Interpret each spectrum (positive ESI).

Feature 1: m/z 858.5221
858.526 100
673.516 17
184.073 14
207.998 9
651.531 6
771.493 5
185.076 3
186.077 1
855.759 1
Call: The ion is C46H78NNaO10P+. Confidence 0.94. It comes off at 359 s.
Annotated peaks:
  858.526 precursor
  207.998 C3H8NNaO6P+

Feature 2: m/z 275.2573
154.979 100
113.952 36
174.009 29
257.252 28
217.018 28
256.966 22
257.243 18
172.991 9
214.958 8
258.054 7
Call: Tentative composition C16H35O3+. This ion alone may not settle the call. Some main peaks are unassigned, so the spectrum may be mixed. It comes off at 340 s.

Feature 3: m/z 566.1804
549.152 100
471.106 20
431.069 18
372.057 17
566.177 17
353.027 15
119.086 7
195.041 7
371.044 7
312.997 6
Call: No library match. Candidate ion formulas, none certain: C25H32N3O10S+ 0.09. By mass alone: 119.086 C9H11+. It comes off at 144 s.

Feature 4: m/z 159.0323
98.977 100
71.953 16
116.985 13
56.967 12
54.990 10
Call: Reads as inorganic or metal-containing ion. Confidence 0.80. It comes off at 264 s.

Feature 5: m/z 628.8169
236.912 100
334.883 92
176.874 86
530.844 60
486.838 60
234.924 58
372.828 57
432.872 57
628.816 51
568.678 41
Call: Reads as inorganic or metal-containing ion. Confidence 0.65. It comes off at 27 s.

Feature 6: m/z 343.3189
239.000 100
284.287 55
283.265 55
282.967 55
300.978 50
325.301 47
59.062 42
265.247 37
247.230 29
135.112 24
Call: Tentative composition C21H43O3+. Some main peaks are unassigned, so the spectrum may be mixed. It comes off at 205 s.

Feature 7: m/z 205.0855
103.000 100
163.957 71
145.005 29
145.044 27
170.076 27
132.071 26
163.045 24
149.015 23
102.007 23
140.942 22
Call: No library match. No confident formula. It comes off at 11 s.

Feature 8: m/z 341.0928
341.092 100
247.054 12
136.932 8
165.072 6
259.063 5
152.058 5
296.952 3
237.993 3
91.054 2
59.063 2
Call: Ion C19H18O4P+, likely [M+H]+ of C19H17O4P; structure open. It comes off at 262 s.

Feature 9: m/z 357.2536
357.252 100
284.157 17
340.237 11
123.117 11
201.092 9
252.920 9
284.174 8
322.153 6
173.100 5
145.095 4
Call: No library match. No confident formula. By mass alone: 123.117 C9H15+. It comes off at 31 s.

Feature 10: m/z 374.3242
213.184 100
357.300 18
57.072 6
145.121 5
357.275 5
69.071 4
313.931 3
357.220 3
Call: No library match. Candidate ion formulas, none certain: C21H44NO4+ 0.82. If right, neutral C21H40O4, [M+NH4]+. Under C21H44NO4+: main product ions: 357.300 C21H41O4+, 213.184 C13H25O2+. Mass differences fit NH3 to 357.300. It comes off at 225 s.

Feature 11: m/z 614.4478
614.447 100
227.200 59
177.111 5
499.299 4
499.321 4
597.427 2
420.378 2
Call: Tentatively CCCCCCCCCCCC(=O)OCCOCCOCCOCCOCCOCCOCCOCCOCCO or a related isomer (C30H60O11, [M+NH4]+). Likely class: Fatty Acyls. Confidence 0.54. It comes off at 81 s.
Ranked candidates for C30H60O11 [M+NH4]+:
  54% CCCCCCCCCCCC(=O)OCCOCCOCCOCCOCCOCCOCCOCCOCCO
  46% none of these
Annotated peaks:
  614.447 precursor
  227.200 C14H27O2+
  177.111 C8H17O4+

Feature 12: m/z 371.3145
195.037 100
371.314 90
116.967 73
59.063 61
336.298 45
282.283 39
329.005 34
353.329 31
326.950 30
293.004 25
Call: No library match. No confident formula. It comes off at 89 s.

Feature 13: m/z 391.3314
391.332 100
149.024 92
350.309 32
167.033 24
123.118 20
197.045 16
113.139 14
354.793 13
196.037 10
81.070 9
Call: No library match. No confident formula. By mass alone: 123.118 C9H15+, 81.070 C6H9+. It comes off at 195 s.

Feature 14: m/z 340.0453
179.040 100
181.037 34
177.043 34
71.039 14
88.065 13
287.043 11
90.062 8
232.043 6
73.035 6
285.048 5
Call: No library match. Candidate ion formulas, none certain: C12H15NNaO7S+ 0.19. It comes off at 21 s.

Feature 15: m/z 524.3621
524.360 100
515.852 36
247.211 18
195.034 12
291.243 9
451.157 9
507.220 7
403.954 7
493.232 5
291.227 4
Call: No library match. No confident formula. It comes off at 68 s.

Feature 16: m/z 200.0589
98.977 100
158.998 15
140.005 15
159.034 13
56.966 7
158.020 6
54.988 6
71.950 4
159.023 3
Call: Probably not a sample metabolite as such: calcium adduct ion, CaC7H14NO3+. Confidence 0.58. It comes off at 97 s.

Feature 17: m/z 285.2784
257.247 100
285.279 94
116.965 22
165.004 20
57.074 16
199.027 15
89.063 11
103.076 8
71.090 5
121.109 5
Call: Tentatively ethyl hexadecanoate, CCCCCCCCCCCCCCCC(=O)OCC or a related isomer (C18H36O2, [M+H]+). Likely class: Fatty Acyls. Confidence 0.66. It comes off at 315 s.
Ranked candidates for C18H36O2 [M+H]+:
  10% ethyl hexadecanoate, CCCCCCCCCCCCCCCC(=O)OCC
  90% none of these
Annotated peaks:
  285.279 precursor
  257.247 C16H33O2+ (C2H4 lost)
  103.076 C5H11O2+

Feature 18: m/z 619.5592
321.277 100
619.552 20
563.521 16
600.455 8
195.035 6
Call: Tentatively Isopropyl palmitate, CCCCCCCCCCCCCCCC(=O)OC(C)C or a related isomer (C19H38O2, [2M+Na]+). This ion alone may not settle the call. Confidence 0.51. It comes off at 341 s.

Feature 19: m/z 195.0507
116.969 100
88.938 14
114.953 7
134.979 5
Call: Reads as inorganic or metal-containing ion. Confidence 0.80. It comes off at 305 s.

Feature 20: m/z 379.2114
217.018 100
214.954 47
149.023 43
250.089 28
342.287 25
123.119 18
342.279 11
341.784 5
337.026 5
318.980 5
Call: Tentative composition C21H31O6+. This ion alone may not settle the call. It comes off at 141 s.

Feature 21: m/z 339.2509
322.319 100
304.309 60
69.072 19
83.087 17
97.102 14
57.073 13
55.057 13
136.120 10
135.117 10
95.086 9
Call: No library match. No confident formula. By mass alone: 135.117 C10H15+, 95.086 C7H11+. It comes off at 274 s.

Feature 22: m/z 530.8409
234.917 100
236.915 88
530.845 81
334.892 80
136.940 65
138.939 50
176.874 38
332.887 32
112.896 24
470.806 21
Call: Reads as inorganic or metal-containing ion. Confidence 0.80. It comes off at 26 s.

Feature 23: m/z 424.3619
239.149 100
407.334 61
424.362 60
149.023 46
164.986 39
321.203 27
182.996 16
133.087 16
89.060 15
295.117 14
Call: The ion is C22H50NO6+. A better scan would help confirm this. It comes off at 148 s.

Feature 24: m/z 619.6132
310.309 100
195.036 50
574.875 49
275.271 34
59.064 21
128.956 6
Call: Tentative composition C40H79N2O2+. This ion alone may not settle the call. Confidence 0.63. It comes off at 222 s.
Annotated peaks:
  310.309 C20H40NO+
  275.271 C15H35N2O2+

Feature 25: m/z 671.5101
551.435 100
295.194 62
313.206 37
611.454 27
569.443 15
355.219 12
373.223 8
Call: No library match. Candidate ion formulas, none certain: C37H72N2O6P+ 0.27. It comes off at 139 s.

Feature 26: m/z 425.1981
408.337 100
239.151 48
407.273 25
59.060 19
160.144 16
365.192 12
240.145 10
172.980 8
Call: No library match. No confident formula. By mass alone: 160.144 C7H18N3O+, 59.060 C2H7N2+. It comes off at 114 s.

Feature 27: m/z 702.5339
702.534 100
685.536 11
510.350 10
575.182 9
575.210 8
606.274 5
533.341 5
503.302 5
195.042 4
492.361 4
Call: Tentative composition C35H76NO12+. The call may need more than this one scan. It comes off at 117 s.

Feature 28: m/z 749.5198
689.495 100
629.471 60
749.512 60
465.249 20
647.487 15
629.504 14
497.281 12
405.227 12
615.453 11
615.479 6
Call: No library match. Candidate ion formulas, none certain: C42H74N2O7P+ 0.17. It comes off at 198 s.

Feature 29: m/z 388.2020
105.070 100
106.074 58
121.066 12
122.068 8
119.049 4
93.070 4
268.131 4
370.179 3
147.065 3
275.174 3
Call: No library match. No confident formula. By mass alone: 121.066 C8H9O+, 105.070 C8H9+. It comes off at 33 s.

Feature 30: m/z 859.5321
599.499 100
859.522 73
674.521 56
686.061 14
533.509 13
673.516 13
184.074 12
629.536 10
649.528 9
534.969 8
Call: Tentative composition C45H80O13P+. It comes off at 327 s.

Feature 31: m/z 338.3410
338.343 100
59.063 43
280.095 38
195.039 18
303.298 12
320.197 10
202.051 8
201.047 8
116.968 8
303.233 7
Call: Tentative composition C22H44NO+. The call may need more than this one scan. It comes off at 146 s.

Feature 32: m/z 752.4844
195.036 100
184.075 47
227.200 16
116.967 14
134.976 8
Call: Tentative composition C41H71NO9P+. Confidence 0.70. It comes off at 300 s.
Annotated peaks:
  227.200 C14H27O2+

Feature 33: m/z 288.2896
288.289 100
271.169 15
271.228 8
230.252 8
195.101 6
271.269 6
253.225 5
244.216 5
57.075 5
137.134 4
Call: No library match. No confident formula. It comes off at 84 s.

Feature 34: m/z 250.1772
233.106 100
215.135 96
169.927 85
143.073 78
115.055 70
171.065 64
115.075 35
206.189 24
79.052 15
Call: The ion is C13H25NNaO2+. This ion alone may not settle the call. It comes off at 188 s.

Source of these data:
Organism or sample type: Mus musculus
Method: positive ion mode
Genotype: db/m control
Health: control
Material: Retina
Data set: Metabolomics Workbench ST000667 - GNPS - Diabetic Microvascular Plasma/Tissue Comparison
